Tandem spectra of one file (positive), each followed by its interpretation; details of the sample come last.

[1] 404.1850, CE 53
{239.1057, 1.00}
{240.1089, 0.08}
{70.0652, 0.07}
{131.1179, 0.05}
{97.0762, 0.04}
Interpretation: Tentative formulas, best first: C17H30N3O6S+ (86% of fragment height). If right, neutral C17H29N3O6S, [M+H]+. Under C17H30N3O6S+: assigned ions: 239.1057 C8H19N2O4S+, 70.0652 C4H8N+. RT 10.5 min.

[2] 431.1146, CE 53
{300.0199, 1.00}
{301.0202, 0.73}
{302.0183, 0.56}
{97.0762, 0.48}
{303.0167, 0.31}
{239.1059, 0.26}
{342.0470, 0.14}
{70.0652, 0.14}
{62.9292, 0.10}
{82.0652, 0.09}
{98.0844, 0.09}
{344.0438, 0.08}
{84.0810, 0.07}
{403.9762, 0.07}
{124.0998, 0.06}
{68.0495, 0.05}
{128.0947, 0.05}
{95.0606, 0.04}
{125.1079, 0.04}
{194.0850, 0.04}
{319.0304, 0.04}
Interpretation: By mass alone: 97.0762 C5H9N2+, 84.0810 C5H10N+, 82.0652 C5H8N+, 70.0652 C4H8N+, 68.0495 C4H6N+. RT 10.5 min.

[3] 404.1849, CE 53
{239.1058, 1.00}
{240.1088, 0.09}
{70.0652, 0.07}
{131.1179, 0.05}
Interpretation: Tentative formulas, best first: C17H30N3O6S+ (84% of fragment height); C19H27N5O3P+ (89% of fragment height). If right, neutral C17H29N3O6S, [M+H]+. Under C17H30N3O6S+: peaks explained: 239.1058 C8H19N2O4S+, 131.1179 C6H15N2O+, 70.0652 C4H8N+. RT 10.5 min.

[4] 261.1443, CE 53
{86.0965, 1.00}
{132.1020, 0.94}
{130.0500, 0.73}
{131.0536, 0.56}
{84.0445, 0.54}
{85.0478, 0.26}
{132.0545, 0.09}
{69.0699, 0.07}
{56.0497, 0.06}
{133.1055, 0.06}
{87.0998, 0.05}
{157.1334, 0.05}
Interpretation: Precursor loses C5H7NO3 to 132.1020. Fragments: 132.1020 C6H14NO2+, 130.0500 C5H8NO3+, 86.0965 C5H12N+. Tentatively gamma-Glutamylleucine, CC(C)CC(NC(=O)CCC(N)C(=O)O)C(=O)O or a related isomer (C11H20N2O5, [M+H]+). The spectrum may be mixed. RT 10.6 min.
Possible structures for C11H20N2O5 [M+H]+ (probability): 55% gamma-Glutamylleucine, CC(C)CC(NC(=O)CCC(N)C(=O)O)C(=O)O; 15% gamma-Glu-Ile, CCC(C)C(NC(=O)CCC(N)C(=O)O)C(=O)O; 8% 2-[[(4S)-4-amino-4-carboxybutanoyl]amino]hexanoic acid, CCCCC(NC(=O)CCC(N)C(=O)O)C(=O)O; 22% something else

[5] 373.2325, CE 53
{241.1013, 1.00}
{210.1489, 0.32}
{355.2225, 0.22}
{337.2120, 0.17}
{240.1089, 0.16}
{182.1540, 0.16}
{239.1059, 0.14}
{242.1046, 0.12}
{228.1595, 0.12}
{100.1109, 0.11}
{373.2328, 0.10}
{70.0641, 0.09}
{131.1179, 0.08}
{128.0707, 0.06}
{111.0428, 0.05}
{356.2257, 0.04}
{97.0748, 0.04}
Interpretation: Precursor loses H2O to 355.2225, 2 H2O to 337.2120. By mass alone: 131.1179 C6H15N2O+, 128.0707 C6H10NO2+. RT 10.6 min.

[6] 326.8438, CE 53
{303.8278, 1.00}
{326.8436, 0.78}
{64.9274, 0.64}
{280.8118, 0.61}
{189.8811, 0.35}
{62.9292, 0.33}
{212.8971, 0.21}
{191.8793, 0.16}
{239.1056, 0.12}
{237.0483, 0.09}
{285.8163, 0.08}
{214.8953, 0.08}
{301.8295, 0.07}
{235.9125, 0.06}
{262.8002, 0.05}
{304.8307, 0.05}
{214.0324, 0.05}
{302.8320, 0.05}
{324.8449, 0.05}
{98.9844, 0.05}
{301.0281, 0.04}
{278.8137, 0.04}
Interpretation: Reads as inorganic or metal-containing ion. RT 10.6 min.

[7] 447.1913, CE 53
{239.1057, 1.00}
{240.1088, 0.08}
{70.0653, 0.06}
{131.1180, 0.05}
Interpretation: By mass alone: 131.1180 C6H15N2O+, 70.0653 C4H8N+. RT 10.6 min.

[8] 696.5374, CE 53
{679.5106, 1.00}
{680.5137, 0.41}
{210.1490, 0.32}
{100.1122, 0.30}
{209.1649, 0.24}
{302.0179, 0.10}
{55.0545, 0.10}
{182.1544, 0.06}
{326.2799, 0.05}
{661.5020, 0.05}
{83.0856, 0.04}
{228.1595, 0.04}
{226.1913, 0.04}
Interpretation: Precursor loses NH3 to 679.5106. Assigned ions: 679.5106 C36H67N6O6+, 210.1490 C12H20NO2+, 209.1649 C12H21N2O+, 182.1544 C11H20NO+, 100.1122 C6H14N+, 55.0545 C4H7+. Tentatively O=C1CCCCC(=O)NCCCCCCNC(=O)CCCCC(=O)NCCCCCCNC(=O)CCCCC(=O)NCCCCCCN1 or a related isomer (C36H66N6O6, [M+NH4]+). RT 10.6 min.
Possible structures for C36H66N6O6 [M+NH4]+ (probability): 36% O=C1CCCCC(=O)NCCCCCCNC(=O)CCCCC(=O)NCCCCCCNC(=O)CCCCC(=O)NCCCCCCN1; 64% something else

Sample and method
Mass spectrometer: Thermo Q Exactive Orbitrap
Sample metadata: method: MS/MS positive mode; run type: pooled QC; chromatography: HILIC; SeQuant ZIC-pHILIC (150 x 4.2 mm, 5 um); material: Cultured cells
Project: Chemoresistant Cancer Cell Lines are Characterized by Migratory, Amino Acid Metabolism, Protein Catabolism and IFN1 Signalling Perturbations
